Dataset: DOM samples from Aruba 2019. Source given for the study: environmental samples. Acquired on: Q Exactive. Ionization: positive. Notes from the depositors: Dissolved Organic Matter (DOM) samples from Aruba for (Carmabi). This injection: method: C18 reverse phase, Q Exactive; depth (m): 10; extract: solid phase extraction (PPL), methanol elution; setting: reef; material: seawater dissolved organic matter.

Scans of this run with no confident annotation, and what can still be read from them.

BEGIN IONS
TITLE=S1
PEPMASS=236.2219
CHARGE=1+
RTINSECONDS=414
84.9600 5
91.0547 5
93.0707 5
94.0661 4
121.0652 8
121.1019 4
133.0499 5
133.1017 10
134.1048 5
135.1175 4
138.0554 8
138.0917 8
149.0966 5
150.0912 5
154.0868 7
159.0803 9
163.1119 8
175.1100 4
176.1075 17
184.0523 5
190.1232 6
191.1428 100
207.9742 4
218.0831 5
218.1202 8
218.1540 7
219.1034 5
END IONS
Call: Unknown.

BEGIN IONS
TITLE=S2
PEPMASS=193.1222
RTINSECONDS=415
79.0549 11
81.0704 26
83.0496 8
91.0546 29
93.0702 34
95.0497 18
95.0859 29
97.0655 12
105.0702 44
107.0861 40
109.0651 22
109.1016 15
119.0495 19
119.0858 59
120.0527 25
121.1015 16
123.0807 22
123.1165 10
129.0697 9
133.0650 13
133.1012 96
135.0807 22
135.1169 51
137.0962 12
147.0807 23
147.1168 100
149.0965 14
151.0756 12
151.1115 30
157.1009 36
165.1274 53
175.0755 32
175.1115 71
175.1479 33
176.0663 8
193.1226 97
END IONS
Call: Likely Jasmonic acid, CCC=CCC1C(=O)CCC1CC(=O)O or a close isomer (C12H18O3, [M+H-H2O]+). Estimated probability 0.77.
Ranked candidates for C12H18O3 [M+H-H2O]+: 0.22 Jasmonic acid, CCC=CCC1C(=O)CCC1CC(=O)O | 0.78 none of these
Peaks: 79.0549: C6H7+ | 81.0704: C6H9+ | 83.0496: C5H7O+ | 91.0546: C7H7+ | 93.0702: C7H9+ | 95.0497: C6H7O+ (C6H10O lost) | 95.0859: C7H11+ (C5H6O2 lost) | 97.0655: C6H9O+ (C6H8O lost) | 105.0702: C8H9+ (C4H8O2 lost) | 107.0861: C8H11+ (C4H6O2 lost) | 109.0651: C7H9O+ (C5H8O lost) | 109.1016: C8H13+ (C4H4O2 lost) | 119.0495: C8H7O+ (C4H10O lost) | 119.0858: C9H11+ (C3H6O2 lost) | 121.1015: C9H13+ (C3H4O2 lost) | 123.0807: C8H11O+ (C4H6O lost) | 123.1165: C9H15+ (C3H2O2 lost) | 129.0697: C10H9+ (C2H8O2 lost) | 133.0650: C9H9O+ (C3H8O lost) | 133.1012: C10H13+ (C2H4O2 lost) | 135.0807: C9H11O+ (C3H6O lost) | 135.1169: C10H15+ (C2H2O2 lost) | 137.0962: C9H13O+ (C3H4O lost) | 147.0807: C10H11O+ (C2H6O lost) | 147.1168: C11H15+ (CH2O2 lost) | 149.0965: C10H13O+ (C2H4O lost) | 151.0756: C9H11O2+ (C3H6 lost) | 151.1115: C10H15O+ (C2H2O lost) | 157.1009: C12H13+ (2 H2O lost) | 165.1274: C11H17O+ (CO lost) | 175.1115: C12H15O+ (H2O lost) | 193.1226: C12H17O2+ (precursor)

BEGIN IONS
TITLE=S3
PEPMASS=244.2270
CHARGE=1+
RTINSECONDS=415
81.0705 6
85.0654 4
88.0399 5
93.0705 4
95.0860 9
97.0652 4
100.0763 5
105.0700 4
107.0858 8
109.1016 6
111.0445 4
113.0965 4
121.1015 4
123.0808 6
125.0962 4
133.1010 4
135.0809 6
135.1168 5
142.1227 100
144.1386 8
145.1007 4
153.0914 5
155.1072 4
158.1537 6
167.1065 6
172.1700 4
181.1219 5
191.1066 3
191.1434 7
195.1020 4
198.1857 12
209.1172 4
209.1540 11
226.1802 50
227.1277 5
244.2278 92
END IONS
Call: Ion formula probably C14H30NO2+. Estimated probability 0.79.
Peaks: 81.0705: C6H9+ | 85.0654: C5H9O+ | 88.0399: C3H6NO2+ | 93.0705: C7H9+ | 95.0860: C7H11+ | 100.0763: C5H10NO+ | 105.0700: C8H9+ | 107.0858: C8H11+ | 109.1016: C8H13+ | 113.0965: C7H13O+ | 121.1015: C9H13+ | 123.0808: C8H11O+ | 142.1227: C8H16NO+ | 144.1386: C8H18NO+ | 158.1537: C9H20NO+ (C5H10O lost) | 172.1700: C10H22NO+ (C4H8O lost) | 198.1857: C12H24NO+ (C2H6O lost) | 244.2278: C14H30NO2+ (precursor)

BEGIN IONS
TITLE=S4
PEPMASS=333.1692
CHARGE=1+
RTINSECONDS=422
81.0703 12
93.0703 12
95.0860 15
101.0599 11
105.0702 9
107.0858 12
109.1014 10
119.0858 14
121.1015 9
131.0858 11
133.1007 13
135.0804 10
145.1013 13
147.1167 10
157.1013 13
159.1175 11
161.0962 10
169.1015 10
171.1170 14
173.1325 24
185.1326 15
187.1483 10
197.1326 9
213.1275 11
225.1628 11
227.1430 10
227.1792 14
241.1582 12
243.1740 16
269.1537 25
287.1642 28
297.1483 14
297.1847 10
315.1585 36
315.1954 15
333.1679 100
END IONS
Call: Neutral losses: H2O to 315.1585, 2 H2O to 297.1483, CH2O2 to 287.1642, CH2O2 + H2O to 269.1537. Small ions: 173.1325 C13H17+, 171.1170 C13H15+, 169.1015 C13H13+, 159.1175 C12H15+, 157.1013 C12H13+, 147.1167 C11H15+, 145.1013 C11H13+, 135.0804 C9H11O+, 131.0858 C10H11+, 121.1015 C9H13+, 119.0858 C9H11+, 109.1014 C8H13+, 107.0858 C8H11+, 105.0702 C8H9+, 101.0599 C5H9O2+, 95.0860 C7H11+, 93.0703 C7H9+, 81.0703 C6H9+.

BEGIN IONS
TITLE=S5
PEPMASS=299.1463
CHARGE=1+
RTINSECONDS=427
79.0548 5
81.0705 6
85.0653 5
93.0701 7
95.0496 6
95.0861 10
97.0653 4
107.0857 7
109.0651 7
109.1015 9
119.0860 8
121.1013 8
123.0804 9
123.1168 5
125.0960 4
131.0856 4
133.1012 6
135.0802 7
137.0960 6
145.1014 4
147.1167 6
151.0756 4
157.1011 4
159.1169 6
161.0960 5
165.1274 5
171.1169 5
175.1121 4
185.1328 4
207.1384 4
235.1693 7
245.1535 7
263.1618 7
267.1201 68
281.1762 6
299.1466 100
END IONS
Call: Candidate ion formulas, none certain: C19H23OS+ 0.23; C13H24NaO6+ 0.15. Neutral losses: CH4O to 267.1201. Small ions: 171.1169 C13H15+, 161.0960 C11H13O+, 159.1169 C12H15+, 157.1011 C12H13+, 147.1167 C11H15+, 145.1014 C11H13+, 137.0960 C9H13O+, 135.0802 C9H11O+, 133.1012 C10H13+, 131.0856 C10H11+, 125.0960 C8H13O+, 123.1168 C9H15+, 123.0804 C8H11O+, 121.1013 C9H13+, 119.0860 C9H11+, 109.1015 C8H13+, 109.0651 C7H9O+, 107.0857 C8H11+, 97.0653 C6H9O+, 95.0861 C7H11+, 95.0496 C6H7O+, 93.0701 C7H9+, 85.0653 C5H9O+, 81.0705 C6H9+, 79.0548 C6H7+.

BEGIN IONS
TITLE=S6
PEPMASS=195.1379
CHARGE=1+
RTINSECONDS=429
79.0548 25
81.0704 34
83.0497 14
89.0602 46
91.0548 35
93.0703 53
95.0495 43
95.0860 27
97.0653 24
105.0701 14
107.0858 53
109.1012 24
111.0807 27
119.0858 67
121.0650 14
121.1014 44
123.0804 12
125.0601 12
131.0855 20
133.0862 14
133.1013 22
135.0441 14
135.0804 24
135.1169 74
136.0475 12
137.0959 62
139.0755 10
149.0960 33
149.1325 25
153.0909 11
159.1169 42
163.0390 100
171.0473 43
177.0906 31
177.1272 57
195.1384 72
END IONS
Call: Ion formula C12H19O2+; adduct and structure open. Estimated probability 1.00.
Peaks: 79.0548: C6H7+ | 81.0704: C6H9+ | 83.0497: C5H7O+ | 91.0548: C7H7+ | 93.0703: C7H9+ | 95.0495: C6H7O+ | 95.0860: C7H11+ | 97.0653: C6H9O+ (C6H10O lost) | 105.0701: C8H9+ (C4H10O2 lost) | 107.0858: C8H11+ (C4H8O2 lost) | 109.1012: C8H13+ (C4H6O2 lost) | 111.0807: C7H11O+ (C5H8O lost) | 119.0858: C9H11+ (C3H8O2 lost) | 121.0650: C8H9O+ (C4H10O lost) | 121.1014: C9H13+ (C3H6O2 lost) | 123.0804: C8H11O+ (C4H8O lost) | 125.0601: C7H9O2+ (C5H10 lost) | 131.0855: C10H11+ (C2H8O2 lost) | 133.1013: C10H13+ (C2H6O2 lost) | 135.0804: C9H11O+ (C3H8O lost) | 135.1169: C10H15+ (C2H4O2 lost) | 137.0959: C9H13O+ (C3H6O lost) | 139.0755: C8H11O2+ (C4H8 lost) | 149.0960: C10H13O+ (C2H6O lost) | 149.1325: C11H17+ (CH2O2 lost) | 153.0909: C9H13O2+ (C3H6 lost) | 159.1169: C12H15+ (2 H2O lost) | 177.1272: C12H17O+ (H2O lost) | 195.1384: C12H19O2+ (precursor)

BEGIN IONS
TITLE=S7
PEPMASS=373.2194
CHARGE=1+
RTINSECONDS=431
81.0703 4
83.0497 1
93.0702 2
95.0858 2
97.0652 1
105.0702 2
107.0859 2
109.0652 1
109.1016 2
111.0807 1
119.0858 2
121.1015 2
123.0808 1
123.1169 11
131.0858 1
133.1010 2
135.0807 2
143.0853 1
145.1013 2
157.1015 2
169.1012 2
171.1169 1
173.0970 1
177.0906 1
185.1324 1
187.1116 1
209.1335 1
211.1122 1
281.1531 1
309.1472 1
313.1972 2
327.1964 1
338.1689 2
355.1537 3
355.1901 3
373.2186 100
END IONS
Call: Ion formula probably C17H34NaO7+. This ion alone may not settle the call. Estimated probability 0.67.
Peaks: 81.0703: C6H9+ | 83.0497: C5H7O+ | 93.0702: C7H9+ | 95.0858: C7H11+ | 97.0652: C6H9O+ | 105.0702: C8H9+ | 107.0859: C8H11+ | 109.0652: C7H9O+ | 109.1016: C8H13+ | 111.0807: C7H11O+ | 119.0858: C9H11+ | 121.1015: C9H13+ | 123.0808: C8H11O+ | 123.1169: C9H15+ | 131.0858: C10H11+ | 133.1010: C10H13+ | 135.0807: C9H11O+ | 143.0853: C11H11+ | 145.1013: C11H13+ | 157.1015: C12H13+ | 169.1012: C13H13+ | 171.1169: C13H15+ | 173.0970: C12H13O+ | 177.0906: C11H13O2+ | 185.1324: C14H17+ | 187.1116: C13H15O+ | 373.2186: C17H34NaO7+ (precursor)

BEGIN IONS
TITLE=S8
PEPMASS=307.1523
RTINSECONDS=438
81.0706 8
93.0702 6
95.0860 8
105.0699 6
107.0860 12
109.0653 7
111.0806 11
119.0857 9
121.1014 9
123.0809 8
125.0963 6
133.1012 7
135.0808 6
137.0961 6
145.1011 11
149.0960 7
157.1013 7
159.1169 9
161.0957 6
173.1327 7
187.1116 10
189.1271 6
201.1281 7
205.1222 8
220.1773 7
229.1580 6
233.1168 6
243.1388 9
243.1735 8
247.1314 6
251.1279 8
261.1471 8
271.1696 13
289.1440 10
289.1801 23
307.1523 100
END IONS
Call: Ion formula probably C15H24NaO5+. Estimated probability 0.70.
Peaks: 81.0706: C6H9+ | 93.0702: C7H9+ | 95.0860: C7H11+ | 105.0699: C8H9+ | 107.0860: C8H11+ | 109.0653: C7H9O+ | 111.0806: C7H11O+ | 119.0857: C9H11+ | 121.1014: C9H13+ | 123.0809: C8H11O+ | 125.0963: C8H13O+ | 133.1012: C10H13+ | 135.0808: C9H11O+ | 137.0961: C9H13O+ | 145.1011: C11H13+ | 149.0960: C10H13O+ | 157.1013: C12H13+ | 159.1169: C12H15+ | 161.0957: C11H13O+ | 173.1327: C13H17+ | 187.1116: C13H15O+ | 189.1271: C13H17O+ | 201.1281: C14H17O+ | 205.1222: C13H17O2+ | 233.1168: C14H17O3+ (CH7NaO2 lost) | 247.1314: C13H20NaO3+ (C2H4O2 lost) | 251.1279: C14H19O4+ (CH5NaO lost) | 261.1471: C14H22NaO3+ (CH2O2 lost) | 307.1523: C15H24NaO5+ (precursor)

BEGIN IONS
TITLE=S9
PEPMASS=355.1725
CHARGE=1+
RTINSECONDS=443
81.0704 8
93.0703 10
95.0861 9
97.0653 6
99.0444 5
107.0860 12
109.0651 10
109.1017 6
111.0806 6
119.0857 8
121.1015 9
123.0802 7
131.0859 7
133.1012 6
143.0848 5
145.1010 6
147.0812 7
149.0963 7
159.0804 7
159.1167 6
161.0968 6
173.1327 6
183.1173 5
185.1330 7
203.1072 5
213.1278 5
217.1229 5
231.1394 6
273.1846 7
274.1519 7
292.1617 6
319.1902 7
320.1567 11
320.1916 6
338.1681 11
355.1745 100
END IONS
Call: Ion formula probably C16H28NaO7+. The call may need more than this one scan. Estimated probability 0.59.
Peaks: 81.0704: C6H9+ | 93.0703: C7H9+ | 95.0861: C7H11+ | 97.0653: C6H9O+ | 99.0444: C5H7O2+ | 107.0860: C8H11+ | 109.0651: C7H9O+ | 109.1017: C8H13+ | 111.0806: C7H11O+ | 119.0857: C9H11+ | 121.1015: C9H13+ | 123.0802: C8H11O+ | 131.0859: C10H11+ | 133.1012: C10H13+ | 143.0848: C11H11+ | 145.1010: C11H13+ | 147.0812: C10H11O+ | 149.0963: C10H13O+ | 159.0804: C11H11O+ | 159.1167: C12H15+ | 161.0968: C11H13O+ | 173.1327: C13H17+ | 183.1173: C14H15+ | 185.1330: C14H17+ | 203.1072: C13H15O2+ | 213.1278: C15H17O+ | 217.1229: C14H17O2+ | 355.1745: C16H28NaO7+ (precursor)

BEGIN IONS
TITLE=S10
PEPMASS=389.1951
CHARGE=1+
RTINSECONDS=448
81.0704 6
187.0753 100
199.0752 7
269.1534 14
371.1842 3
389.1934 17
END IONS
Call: Ion C22H29O6+, likely [M+H]+ of C22H28O6; structure open. Estimated probability 0.82.
Peaks: 81.0704: C6H9+ | 187.0753: C12H11O2+ | 199.0752: C13H11O2+ | 269.1534: C18H21O2+ | 389.1934: C22H29O6+ (precursor)

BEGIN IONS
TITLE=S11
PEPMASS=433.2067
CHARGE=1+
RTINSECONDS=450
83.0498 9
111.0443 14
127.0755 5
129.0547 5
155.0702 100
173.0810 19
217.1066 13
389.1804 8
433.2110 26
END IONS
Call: [M+H]+ of C20H32O10; best candidate, uncertain: 1,4,7,14,17,20-hexaoxacyclohexacosane-8,13,21,26-tetrone, O=C1CCCCC(=O)OCCOCCOC(=O)CCCCC(=O)OCCOCCO1. Estimated probability 0.66.
Ranked candidates for C20H32O10 [M+H]+: 0.66 1,4,7,14,17,20-hexaoxacyclohexacosane-8,13,21,26-tetrone, O=C1CCCCC(=O)OCCOCCOC(=O)CCCCC(=O)OCCOCCO1 | 0.34 none of these
Peaks: 83.0498: C5H7O+ | 111.0443: C6H7O2+ | 127.0755: C7H11O2+ | 129.0547: C6H9O3+ | 155.0702: C8H11O3+ | 173.0810: C8H13O4+ | 217.1066: C10H17O5+ | 389.1804: C18H29O9+ (C2H4O lost) | 433.2110: C20H33O10+ (precursor)

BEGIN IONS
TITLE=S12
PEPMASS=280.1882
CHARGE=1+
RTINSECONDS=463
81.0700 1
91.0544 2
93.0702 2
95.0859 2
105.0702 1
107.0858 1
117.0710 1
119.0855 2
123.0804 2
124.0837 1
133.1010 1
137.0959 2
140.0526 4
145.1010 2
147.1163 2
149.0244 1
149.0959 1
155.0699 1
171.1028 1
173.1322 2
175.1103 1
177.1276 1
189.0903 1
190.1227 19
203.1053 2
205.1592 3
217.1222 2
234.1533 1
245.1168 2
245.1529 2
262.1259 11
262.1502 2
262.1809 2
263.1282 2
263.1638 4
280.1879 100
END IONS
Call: Ion formula C14H27NNaO3+; adduct and structure open. This ion alone may not settle the call.

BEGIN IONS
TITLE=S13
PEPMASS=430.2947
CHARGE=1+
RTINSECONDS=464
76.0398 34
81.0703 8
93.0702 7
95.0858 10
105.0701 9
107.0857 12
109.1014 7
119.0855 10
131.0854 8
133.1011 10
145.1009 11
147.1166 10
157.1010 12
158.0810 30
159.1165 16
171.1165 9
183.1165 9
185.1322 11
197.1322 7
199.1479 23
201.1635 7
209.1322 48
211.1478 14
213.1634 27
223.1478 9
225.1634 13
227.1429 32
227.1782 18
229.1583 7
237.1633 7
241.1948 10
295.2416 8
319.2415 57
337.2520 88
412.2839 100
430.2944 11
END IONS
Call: Ion formula C26H40NO4+; adduct and structure open. Class: Steroids and steroid derivatives. Estimated probability 1.00.
Peaks: 76.0398: C2H6NO2+ | 81.0703: C6H9+ | 93.0702: C7H9+ | 95.0858: C7H11+ | 105.0701: C8H9+ | 107.0857: C8H11+ | 109.1014: C8H13+ | 119.0855: C9H11+ | 131.0854: C10H11+ | 133.1011: C10H13+ | 145.1009: C11H13+ | 147.1166: C11H15+ | 157.1010: C12H13+ | 158.0810: C7H12NO3+ | 159.1165: C12H15+ | 171.1165: C13H15+ | 183.1165: C14H15+ | 185.1322: C14H17+ | 197.1322: C15H17+ | 199.1479: C15H19+ | 201.1635: C15H21+ | 209.1322: C16H17+ | 211.1478: C16H19+ | 213.1634: C16H21+ | 223.1478: C17H19+ | 225.1634: C17H21+ | 227.1429: C16H19O+ | 229.1583: C16H21O+ | 237.1633: C18H21+ | 241.1948: C18H25+ | 295.2416: C22H31+ | 430.2944: C26H40NO4+ (precursor)

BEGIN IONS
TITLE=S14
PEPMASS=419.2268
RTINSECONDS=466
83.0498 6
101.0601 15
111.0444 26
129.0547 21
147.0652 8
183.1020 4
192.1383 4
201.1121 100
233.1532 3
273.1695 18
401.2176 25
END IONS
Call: Likely (AA-BD)2 linear, O=C(O)CCCCC(=O)OCCCCOC(=O)CCCCC(=O)OCCCCO or a close isomer (C20H34O9, [M+H]+). Estimated probability 0.73.
Ranked candidates for C20H34O9 [M+H]+: 0.18 (AA-BD)2 linear, O=C(O)CCCCC(=O)OCCCCOC(=O)CCCCC(=O)OCCCCO | 0.82 none of these
Peaks: 83.0498: C5H7O+ | 101.0601: C5H9O2+ | 111.0444: C6H7O2+ | 129.0547: C6H9O3+ | 147.0652: C6H11O4+ | 183.1020: C10H15O3+ | 201.1121: C10H17O4+ | 273.1695: C14H25O5+ | 401.2176: C20H33O8+ (H2O lost)

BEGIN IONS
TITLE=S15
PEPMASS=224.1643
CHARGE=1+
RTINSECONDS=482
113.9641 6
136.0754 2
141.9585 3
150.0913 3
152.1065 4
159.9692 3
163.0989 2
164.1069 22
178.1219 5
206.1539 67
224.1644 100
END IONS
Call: Ion C13H22NO2+, likely [M+H]+ of C13H21NO2; structure open. Estimated probability 0.86.
Peaks: 152.1065: C9H14NO+ (C4H8O lost) | 164.1069: C10H14NO+ (C3H8O lost) | 206.1539: C13H20NO+ (H2O lost) | 224.1644: C13H22NO2+ (precursor)

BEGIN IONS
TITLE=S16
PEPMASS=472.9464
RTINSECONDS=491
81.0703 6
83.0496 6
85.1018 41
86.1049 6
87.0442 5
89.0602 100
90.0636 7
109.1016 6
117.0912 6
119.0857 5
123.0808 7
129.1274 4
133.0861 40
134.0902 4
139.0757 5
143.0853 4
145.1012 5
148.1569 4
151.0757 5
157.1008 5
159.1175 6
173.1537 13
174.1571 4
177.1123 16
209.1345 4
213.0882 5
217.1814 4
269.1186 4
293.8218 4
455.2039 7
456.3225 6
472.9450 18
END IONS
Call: Small ions: 173.1537 C10H21O2+, 159.1175 C12H15+, 151.0757 C9H11O2+, 145.1012 C11H13+, 133.0861 C6H13O3+, 123.0808 C8H11O+, 119.0857 C9H11+, 117.0912 C6H13O2+, 109.1016 C8H13+, 89.0602 C4H9O2+, 85.1018 C6H13+, 83.0496 C5H7O+, 81.0703 C6H9+. Often a marker: 133.0861 (polyethylene glycol unit), 89.0602 (polyethylene glycol unit); isomers are possible.
